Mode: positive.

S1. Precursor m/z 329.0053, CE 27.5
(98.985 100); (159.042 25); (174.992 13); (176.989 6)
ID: Best ion formula, uncertain: C9H19Cl3O4P+. The selected precursor is its M+2 isotope peak. Elutes at 13.5 min.

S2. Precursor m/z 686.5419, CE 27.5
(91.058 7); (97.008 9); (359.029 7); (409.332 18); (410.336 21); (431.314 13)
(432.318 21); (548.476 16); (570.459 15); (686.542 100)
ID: Ion formula C41H74NaO6+; adduct and structure open. The selected precursor is its M+1 isotope peak. Elutes at 13.5 min.

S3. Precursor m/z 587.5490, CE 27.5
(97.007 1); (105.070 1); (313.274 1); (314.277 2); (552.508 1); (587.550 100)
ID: Ion formula C36H72N2NaO2+; adduct and structure open. This ion alone may not settle the call. Elutes at 13.6 min.

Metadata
Species: Homo sapiens
Mass spectrometer: Thermo Q Exactive Orbitrap
Strain: TERT-hWA
Extract: hexane phase
Material: Adipocyte spheroids
Time: day 19
Method: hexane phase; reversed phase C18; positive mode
Treatment: adipogenic differentiation cocktail
Study: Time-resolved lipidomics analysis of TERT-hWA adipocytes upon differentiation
